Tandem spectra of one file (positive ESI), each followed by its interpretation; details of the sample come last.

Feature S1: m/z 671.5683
data = {105.069: (62, "C8H9+"), 109.103: 21, 114.109: 17, 117.053: 20, 119.084: (100, "C9H11+"), 133.099: 28, 135.115: (55, "C10H15+"), 138.136: 29, 147.115: (68, "C11H15+"), 149.132: (68, "C11H17+"), 150.135: 19, 161.129: 48, 162.134: 17, 175.142: 17, 187.144: 31, 215.180: 26, 284.288: 17, 287.266: 25}
Annotation: Likely the lipid CE 18:2 (C45H76O2, [M+Na]+). Another ion of the same compound would help confirm this. Observed at 120 s. Energy setting: 51.

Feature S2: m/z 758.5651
data = {104.105: 7, 124.998: (16, "C2H6O4P+"), 166.061: 4, 184.071: (100, "C5H15NO4P+")}
Annotation: Ion C42H81NO8P+, likely [M+H]+ of C42H80NO8P; structure open. Class: Glycerophospholipids. Observed at 120 s. Energy setting: 58.

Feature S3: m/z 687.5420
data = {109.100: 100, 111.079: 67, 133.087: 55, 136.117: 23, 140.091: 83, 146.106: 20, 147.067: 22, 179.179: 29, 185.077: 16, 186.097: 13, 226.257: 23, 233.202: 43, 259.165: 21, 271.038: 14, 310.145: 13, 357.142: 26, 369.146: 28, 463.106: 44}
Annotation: Composition C45H76KO2+; not identified further. Another ion of the same compound would help confirm this. Some main peaks are unassigned, so the spectrum may be mixed. Observed at 126 s. Energy setting: 53.

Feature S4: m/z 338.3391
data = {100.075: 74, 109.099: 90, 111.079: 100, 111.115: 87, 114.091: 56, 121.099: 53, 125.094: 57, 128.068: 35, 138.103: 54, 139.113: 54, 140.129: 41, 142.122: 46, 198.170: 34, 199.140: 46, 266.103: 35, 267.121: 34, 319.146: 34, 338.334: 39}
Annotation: Ion formula probably C22H44NO+. Some main peaks are unassigned, so the spectrum may be mixed. Observed at 122 s. Energy setting: 24.6.

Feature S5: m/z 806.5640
data = {105.069: (4, "C8H9+"), 109.102: 2, 119.085: 5, 124.997: 4, 146.979: 24, 163.040: 2, 166.060: (6, "C5H13NO3P+"), 175.151: 2, 184.015: 1, 184.072: (100, "C5H15NO4P+"), 221.042: 2, 262.249: 3, 803.578: 4}
Annotation: Ion C46H81NO8P+, likely [M+H]+ of C46H80NO8P; structure open. Class: Glycerophospholipids. Observed at 142 s. Energy setting: 62.

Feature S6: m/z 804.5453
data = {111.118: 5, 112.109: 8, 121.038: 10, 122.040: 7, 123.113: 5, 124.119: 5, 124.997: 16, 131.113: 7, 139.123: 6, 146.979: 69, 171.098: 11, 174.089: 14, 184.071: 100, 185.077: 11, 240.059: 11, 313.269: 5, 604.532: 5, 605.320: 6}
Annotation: Composition C46H79NO8P+; not identified further. A better scan would help confirm this. Observed at 132 s. Energy setting: 61.9.

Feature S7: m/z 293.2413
data = {100.075: 3, 102.089: 5, 111.093: 1, 112.113: 1, 124.108: 1, 131.077: 1, 142.120: 8, 160.131: (100, "C8H18NO2+"), 161.135: 5, 259.109: 1, 293.239: (1, "C14H33N2O4+ precursor")}
Annotation: [M+H]+ of C14H32N2O4; best candidate, uncertain: Edetol, CC(O)CN(CCN(CC(C)O)CC(C)O)CC(C)O. The call may need more than this one scan. Observed at 146 s. Energy setting: 21.
Ranked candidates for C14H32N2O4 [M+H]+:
  Edetol, CC(O)CN(CCN(CC(C)O)CC(C)O)CC(C)O, p=56%
  other, p=44%

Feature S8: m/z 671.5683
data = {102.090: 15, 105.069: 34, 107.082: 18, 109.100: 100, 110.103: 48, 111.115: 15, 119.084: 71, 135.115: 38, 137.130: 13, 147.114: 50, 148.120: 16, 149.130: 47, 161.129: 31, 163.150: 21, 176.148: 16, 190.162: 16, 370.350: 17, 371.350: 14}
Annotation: Low-mass fragments fit 135.115 C10H15+, 119.084 C9H11+, 111.115 C8H15+, 109.100 C8H13+, 105.069 C8H9+, 102.090 C5H12NO+. Observed at 132 s. Energy setting: 51.

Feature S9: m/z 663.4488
data = {106.071: 4, 108.042: 3, 123.115: 3, 128.068: 2, 147.114: (7, "C11H15+"), 161.132: 4, 166.157: 4, 184.069: 3, 229.119: 4, 229.209: 4, 307.105: 7, 327.074: (51, "C18H16O4P+"), 367.101: 4, 383.136: (90, "C22H24O4P+"), 439.164: 3, 439.200: (100, "C26H32O4P+"), 495.261: (74, "C30H40O4P+"), 551.317: 3}
Annotation: [M+H]+ of C42H63O4P; probably Tris(2,4-di-tert-butylphenyl)phosphate, CC(C)(C)c1ccc(OP(=O)(Oc2ccc(C(C)(C)C)cc2C(C)(C)C)Oc2ccc(C(C)(C)C)cc2C(C)(C)C)c(C(C)(C)C)c1 or a near isomer. Observed at 118 s. Energy setting: 51.
Ranked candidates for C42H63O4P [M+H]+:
  Tris(2,4-di-tert-butylphenyl)phosphate, CC(C)(C)c1ccc(OP(=O)(Oc2ccc(C(C)(C)C)cc2C(C)(C)C)Oc2ccc(C(C)(C)C)cc2C(C)(C)C)c(C(C)(C)C)c1, p=42%
  tris(3,5-ditert-butylphenyl) phosphate, CC(C)(C)c1cc(OP(=O)(Oc2cc(C(C)(C)C)cc(C(C)(C)C)c2)Oc2cc(C(C)(C)C)cc(C(C)(C)C)c2)cc(C(C)(C)C)c1, p=3%
  other, p=55%

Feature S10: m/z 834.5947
data = {104.105: (10, "C5H14NO+"), 105.069: (8, "C8H9+"), 109.098: 5, 121.100: 2, 124.997: 31, 130.071: 1, 131.085: (5, "C10H11+"), 135.115: 2, 137.130: 1, 146.979: 34, 147.984: 2, 154.098: 2, 184.071: (100, "C5H15NO4P+"), 191.177: 2, 325.983: 2, 550.319: 2, 832.655: 2}
Annotation: Likely the lipid PC 40:6 (C48H84NO8P, [M+H]+). Observed at 129 s. Energy setting: 64.3.

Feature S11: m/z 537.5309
data = {107.059: 1, 147.064: 2, 159.046: 1, 163.123: 1, 175.109: 1, 194.174: 2, 238.109: 2, 254.243: 2, 281.290: 7, 282.243: 2, 282.276: (100, "C18H36NO+"), 283.281: 9}
Annotation: Composition C34H69N2O2+; not identified further. A better scan would help confirm this. Observed at 114 s. Energy setting: 41.

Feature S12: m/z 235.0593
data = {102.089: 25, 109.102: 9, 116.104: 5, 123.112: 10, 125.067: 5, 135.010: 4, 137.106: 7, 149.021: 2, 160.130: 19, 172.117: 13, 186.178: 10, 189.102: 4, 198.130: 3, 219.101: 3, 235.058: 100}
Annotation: Unknown. Observed at 125 s. Energy setting: 16.

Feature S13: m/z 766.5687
data = {100.110: 2, 104.103: 2, 110.101: 3, 111.090: 3, 124.999: (7, "C2H6O4P+"), 125.999: 2, 126.085: 2, 133.098: 5, 135.115: 2, 146.979: 5, 151.142: 4, 161.092: 3, 166.062: 7, 184.071: (100, "C5H15NO4P+"), 185.074: 11, 187.077: 2, 190.122: 2, 340.355: 3}
Annotation: Composition C44H81NO7P+; not identified further. Class: Glycerophospholipids. A better scan would help confirm this. Observed at 135 s. Energy setting: 59.

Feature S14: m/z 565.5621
data = {100.072: 3, 111.115: 3, 113.107: 3, 114.089: (4, "C6H12NO+"), 115.083: 3, 120.992: 4, 126.100: 3, 155.076: 4, 169.097: 3, 227.171: 2, 235.057: 4, 271.164: 3, 281.293: 19, 282.276: (100, "C18H36NO+"), 283.278: 15, 309.323: (7, "C20H41N2+"), 310.307: (97, "C20H40NO+"), 311.311: 15}
Annotation: Tentatively N-[2-(hexadecanoylamino)ethyl]octadecanamide, CCCCCCCCCCCCCCCCCC(=O)NCCNC(=O)CCCCCCCCCCCCCCC or a related isomer (C36H72N2O2, [M+H]+). Class: Fatty Acyls. Observed at 137 s. Energy setting: 43.
Ranked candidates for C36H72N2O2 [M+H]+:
  N-[2-(hexadecanoylamino)ethyl]octadecanamide, CCCCCCCCCCCCCCCCCC(=O)NCCNC(=O)CCCCCCCCCCCCCCC, p=64%
  other, p=36%

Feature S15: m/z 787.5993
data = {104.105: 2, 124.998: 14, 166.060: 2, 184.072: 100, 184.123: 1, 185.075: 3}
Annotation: Ion formula probably C44H85NO8P+. Class: Glycerophospholipids. What was isolated is the M+1 isotope of that ion. Observed at 118 s. Energy setting: 61.

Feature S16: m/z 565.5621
data = {113.107: 3, 114.091: (14, "C6H12NO+"), 209.162: 4, 226.188: 6, 227.173: (4, "C12H23N2O2+"), 241.166: 3, 281.294: 13, 282.277: (100, "C18H36NO+"), 283.280: 10, 309.324: 10, 310.308: (82, "C20H40NO+"), 311.311: 7, 321.265: 3, 322.248: 5, 327.337: 3, 339.270: 3, 435.330: 4, 453.339: 5}
Annotation: Tentatively N-[2-(hexadecanoylamino)ethyl]octadecanamide, CCCCCCCCCCCCCCCCCC(=O)NCCNC(=O)CCCCCCCCCCCCCCC or a related isomer (C36H72N2O2, [M+H]+). Class: Fatty Acyls. Observed at 126 s. Energy setting: 43.
Ranked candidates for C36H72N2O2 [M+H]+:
  N-[2-(hexadecanoylamino)ethyl]octadecanamide, CCCCCCCCCCCCCCCCCC(=O)NCCNC(=O)CCCCCCCCCCCCCCC, p=44%
  other, p=56%

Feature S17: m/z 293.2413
data = {102.089: (9, "C5H12NO+"), 135.006: 1, 137.077: 1, 142.121: (12, "C8H16NO+"), 151.100: 2, 160.131: (100, "C8H18NO2+"), 161.133: 3, 223.977: 2, 251.079: 1, 257.134: 1, 293.240: (2, "C14H33N2O4+ precursor")}
Annotation: [M+H]+ of C14H32N2O4; best candidate, uncertain: Edetol, CC(O)CN(CCN(CC(C)O)CC(C)O)CC(C)O. Class: Organonitrogen compounds. Observed at 135 s. Energy setting: 21.
Ranked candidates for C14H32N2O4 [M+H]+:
  Edetol, CC(O)CN(CCN(CC(C)O)CC(C)O)CC(C)O, p=53%
  other, p=47%

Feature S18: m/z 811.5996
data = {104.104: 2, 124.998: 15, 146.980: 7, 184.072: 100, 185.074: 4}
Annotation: Likely the lipid PC 38:4 (C46H84NO8P, [M+H]+). What was isolated is the M+1 isotope of that ion. Observed at 118 s. Energy setting: 62.

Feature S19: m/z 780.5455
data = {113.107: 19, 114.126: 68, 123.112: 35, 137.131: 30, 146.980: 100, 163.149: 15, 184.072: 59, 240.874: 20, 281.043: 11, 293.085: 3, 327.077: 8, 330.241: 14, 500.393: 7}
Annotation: Ion formula probably C44H79NO8P+. A better scan would help confirm this. Observed at 142 s. Energy setting: 60.

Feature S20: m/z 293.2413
data = {100.111: 3, 102.090: (5, "C5H12NO+"), 111.092: 1, 114.070: 1, 124.111: 2, 135.009: 2, 142.122: 16, 145.102: 1, 159.065: 1, 160.131: (100, "C8H18NO2+"), 161.138: 3, 211.126: 1, 221.021: 1, 223.977: 2, 232.107: 1, 258.157: 1, 275.137: 1}
Annotation: Tentatively Edetol, CC(O)CN(CCN(CC(C)O)CC(C)O)CC(C)O or a related isomer (C14H32N2O4, [M+H]+). Class: Organonitrogen compounds. A better scan would help confirm this. Observed at 114 s. Energy setting: 21.
Ranked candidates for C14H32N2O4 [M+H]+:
  Edetol, CC(O)CN(CCN(CC(C)O)CC(C)O)CC(C)O, p=31%
  OCCCN(CCCO)CCN(CCCO)CCCO, p=5%
  other, p=64%

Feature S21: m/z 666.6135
data = {105.068: (21, "C8H9+"), 107.085: (14, "C8H11+"), 109.101: (56, "C8H13+"), 119.084: (20, "C9H11+"), 121.099: (23, "C9H13+"), 123.115: (17, "C9H15+"), 135.115: (31, "C10H15+"), 147.115: (100, "C11H15+"), 149.132: (17, "C11H17+"), 161.129: 54, 175.146: (20, "C13H19+"), 215.177: (12, "C16H23+"), 327.074: 21, 369.347: (17, "C27H45+"), 383.134: 14, 439.196: 17, 440.203: 24, 496.266: 15}
Annotation: Likely the lipid CE 18:2 (C45H76O2, [M+NH4]+). Observed at 146 s. Energy setting: 51.

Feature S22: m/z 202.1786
data = {102.089: (100, "C5H12NO+"), 103.094: 5, 108.045: 1, 123.116: (6, "C9H15+ (C2H9NO2 lost)"), 125.067: 4, 128.068: 2, 128.104: 2, 130.034: 2, 131.013: 2, 141.106: 1, 146.111: 4, 180.094: 2, 185.139: 1, 202.178: (92, "C11H24NO2+ precursor")}
Annotation: [M+H]+ of C11H23NO2; best candidate, uncertain: 4-Hydroxy-1-(2-hydroxyethyl)-2,2,6,6-tetramethylpiperidine, CC1(C)CC(O)CC(C)(C)N1CCO. A better scan would help confirm this. Observed at 113 s. Energy setting: 14.
Ranked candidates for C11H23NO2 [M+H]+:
  4-Hydroxy-1-(2-hydroxyethyl)-2,2,6,6-tetramethylpiperidine, CC1(C)CC(O)CC(C)(C)N1CCO, p=57%
  1-(2-hydroxyethyl)-2,2,5,6-tetramethylpiperidin-4-ol, CC1C(O)CC(C)(C)N(CCO)C1C, p=4%
  1-hydroxy-2,2,6-trimethyl-6-propylpiperidin-4-ol, CCCC1(C)CC(O)CC(C)(C)N1O, p=3%
  other, p=36%

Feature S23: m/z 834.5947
data = {105.069: (9, "C8H9+"), 107.089: 3, 123.116: (7, "C9H15+"), 125.002: 10, 126.000: 3, 146.980: 45, 147.080: 2, 163.012: 4, 184.072: (100, "C5H15NO4P+"), 225.112: 5, 231.100: 4, 258.225: 3, 320.323: 3, 341.306: 5, 346.143: 5, 432.012: 4, 526.322: 2, 672.463: 2}
Annotation: Likely the lipid PC 40:6 (C48H84NO8P, [M+H]+). Observed at 139 s. Energy setting: 64.3.

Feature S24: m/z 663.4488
data = {117.066: 2, 119.083: 4, 130.086: 5, 136.059: 10, 195.117: 4, 251.046: 7, 255.166: 4, 284.263: 6, 307.107: 7, 327.074: (56, "C18H16O4P+"), 363.167: 2, 378.064: 3, 383.136: (100, "C22H24O4P+"), 439.097: 3, 439.198: (91, "C26H32O4P+"), 440.200: 3, 495.164: 1, 495.260: (82, "C30H40O4P+")}
Annotation: [M+H]+ of C42H63O4P; probably Tris(2,4-di-tert-butylphenyl)phosphate, CC(C)(C)c1ccc(OP(=O)(Oc2ccc(C(C)(C)C)cc2C(C)(C)C)Oc2ccc(C(C)(C)C)cc2C(C)(C)C)c(C(C)(C)C)c1 or a near isomer. Observed at 129 s. Energy setting: 51.
Ranked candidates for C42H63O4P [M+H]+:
  Tris(2,4-di-tert-butylphenyl)phosphate, CC(C)(C)c1ccc(OP(=O)(Oc2ccc(C(C)(C)C)cc2C(C)(C)C)Oc2ccc(C(C)(C)C)cc2C(C)(C)C)c(C(C)(C)C)c1, p=42%
  tris(3,5-ditert-butylphenyl) phosphate, CC(C)(C)c1cc(OP(=O)(Oc2cc(C(C)(C)C)cc(C(C)(C)C)c2)Oc2cc(C(C)(C)C)cc(C(C)(C)C)c2)cc(C(C)(C)C)c1, p=3%
  other, p=55%

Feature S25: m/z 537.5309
data = {113.104: 2, 127.081: 1, 137.057: 1, 143.079: 1, 147.064: 1, 154.093: 1, 202.091: 1, 253.264: 1, 254.244: 3, 281.046: 1, 281.292: (12, "C18H37N2+"), 282.277: (100, "C18H36NO+"), 283.279: 9, 299.300: 2, 301.062: 1}
Annotation: Composition C34H69N2O2+; not identified further. A better scan would help confirm this. Observed at 125 s. Energy setting: 41.

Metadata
Organism or sample type: Homo sapiens
Mass spectrometer: Agilent 6550 QTOF
Clinical group: unexplained infertility
Material: follicular fluid
Method: HILIC positive mode
Sample: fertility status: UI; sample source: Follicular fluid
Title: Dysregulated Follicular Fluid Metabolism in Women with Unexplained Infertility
